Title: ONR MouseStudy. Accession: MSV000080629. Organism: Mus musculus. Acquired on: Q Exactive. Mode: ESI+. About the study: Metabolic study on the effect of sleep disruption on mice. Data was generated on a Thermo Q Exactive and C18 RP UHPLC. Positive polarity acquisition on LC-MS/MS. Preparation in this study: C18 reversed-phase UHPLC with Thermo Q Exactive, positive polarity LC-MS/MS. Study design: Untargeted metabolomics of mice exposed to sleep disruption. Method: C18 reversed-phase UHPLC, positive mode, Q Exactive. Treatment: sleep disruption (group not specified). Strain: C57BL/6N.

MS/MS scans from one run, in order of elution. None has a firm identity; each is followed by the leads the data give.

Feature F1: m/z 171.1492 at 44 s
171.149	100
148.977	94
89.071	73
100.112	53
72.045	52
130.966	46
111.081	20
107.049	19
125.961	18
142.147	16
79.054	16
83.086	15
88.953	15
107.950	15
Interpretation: Likely formula C9H18N2O ([M+H]+, ion C9H19N2O+).

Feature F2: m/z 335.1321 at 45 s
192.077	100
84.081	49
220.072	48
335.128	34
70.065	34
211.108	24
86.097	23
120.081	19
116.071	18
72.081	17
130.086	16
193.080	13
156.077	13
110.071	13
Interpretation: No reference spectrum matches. No formula scored well. By mass alone: 120.081 C8H10N+, 116.071 C5H10NO2+, 86.097 C5H12N+, 84.081 C5H10N+, 72.081 C4H10N+, 70.065 C4H8N+.

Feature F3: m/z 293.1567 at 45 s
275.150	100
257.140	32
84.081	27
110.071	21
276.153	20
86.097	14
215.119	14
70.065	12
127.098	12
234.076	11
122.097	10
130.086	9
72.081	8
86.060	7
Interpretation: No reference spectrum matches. No formula scored well. By mass alone: 122.097 C8H12N+, 86.097 C5H12N+, 86.060 C4H8NO+, 84.081 C5H10N+, 72.081 C4H10N+, 70.065 C4H8N+.

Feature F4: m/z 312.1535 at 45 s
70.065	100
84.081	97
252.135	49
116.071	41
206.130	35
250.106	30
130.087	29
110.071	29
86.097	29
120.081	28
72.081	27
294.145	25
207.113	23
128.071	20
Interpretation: Likely formula C12H23N3O5 ([M+Na]+, ion C12H23N3NaO5+). Another ion of the same compound would help confirm this. Confidence 0.85.
Peak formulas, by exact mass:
  252.135: C12H18N3O3+ (H5NaO2 lost)
  250.106: C11H17NNaO4+ (CH6N2O lost)
  207.113: C11H15N2O2+
  206.130: C11H16N3O+
  130.087: C6H12NO2+
  128.071: C6H10NO2+
  120.081: C8H10N+
  116.071: C5H10NO2+
  110.071: C5H8N3+
  86.097: C5H12N+
  84.081: C5H10N+
  72.081: C4H10N+
  70.065: C4H8N+

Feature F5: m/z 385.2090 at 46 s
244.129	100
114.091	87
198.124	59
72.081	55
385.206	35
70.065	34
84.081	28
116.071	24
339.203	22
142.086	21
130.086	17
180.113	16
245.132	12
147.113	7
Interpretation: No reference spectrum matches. No formula scored well. Losses from the precursor: CH2O2 to 339.203. By mass alone: 116.071 C5H10NO2+, 84.081 C5H10N+, 72.081 C4H10N+, 70.065 C4H8N+.

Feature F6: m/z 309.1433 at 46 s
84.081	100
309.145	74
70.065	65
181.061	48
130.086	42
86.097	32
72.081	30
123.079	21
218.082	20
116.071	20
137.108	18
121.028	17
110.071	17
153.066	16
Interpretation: Tentatively O=C(O)C(Cc1c[nH]c2ccccc12)NCC(O)C(O)CO (C15H20N2O5, [M+H]+). A better scan would help confirm this. Confidence 0.66.
Peak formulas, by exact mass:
  309.145: C15H21N2O5+ (precursor)
  218.082: C12H12NO3+ (C3H9NO2 lost)
  181.061: C8H9N2O3+
  153.066: C7H9N2O2+
  137.108: C8H13N2+
  130.086: C6H12NO2+
  121.028: C7H5O2+
  116.071: C5H10NO2+
  86.097: C5H12N+
  84.081: C5H10N+
  72.081: C4H10N+
  70.065: C4H8N+
Chance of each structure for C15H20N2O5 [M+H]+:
  0.66 O=C(O)C(Cc1c[nH]c2ccccc12)NCC(O)C(O)CO
  0.34 other

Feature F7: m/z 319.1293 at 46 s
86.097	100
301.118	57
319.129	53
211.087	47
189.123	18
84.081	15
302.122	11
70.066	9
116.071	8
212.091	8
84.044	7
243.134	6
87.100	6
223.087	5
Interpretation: Likely formula C16H18N2O5 ([M+H]+, ion C16H19N2O5+). A better scan would help confirm this. Confidence 0.73.
Peak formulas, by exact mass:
  319.129: C16H19N2O5+ (precursor)
  301.118: C16H17N2O4+ (H2O lost)
  223.087: C14H11N2O+ (C2H8O4 lost)
  211.087: C13H11N2O+
  116.071: C5H10NO2+
  86.097: C5H12N+
  84.081: C5H10N+
  84.044: C4H6NO+
  70.066: C4H8N+
Chance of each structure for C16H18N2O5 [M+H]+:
  0.08 1-(9H-pyrido[3,4-b]indol-1-yl)pentane-1,2,3,4,5-pentol, OCC(O)C(O)C(O)C(O)c1nccc2c1[nH]c1ccccc12 (in silico)
  0.04 OCc1cc2c([nH]c3ccccc32)c(C(O)C(O)C(O)CO)n1
  0.03 1-(1H-perimidin-2-yl)pentane-1,2,3,4,5-pentol, OCC(O)C(O)C(O)C(O)C1=Nc2cccc3cccc(c23)N1
  0.85 other

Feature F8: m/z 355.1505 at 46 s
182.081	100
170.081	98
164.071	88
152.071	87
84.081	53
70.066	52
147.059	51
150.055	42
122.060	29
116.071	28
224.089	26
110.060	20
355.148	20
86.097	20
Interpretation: Ion formula probably C16H23N2O7+. A better scan would help confirm this. Confidence 0.73.
Peak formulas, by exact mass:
  355.148: C16H23N2O7+ (precursor)
  182.081: C9H12NO3+
  170.081: C8H12NO3+
  164.071: C9H10NO2+
  152.071: C8H10NO2+
  150.055: C8H8NO2+
  122.060: C7H8NO+
  116.071: C5H10NO2+
  110.060: C6H8NO+
  86.097: C5H12N+
  84.081: C5H10N+
  70.066: C4H8N+
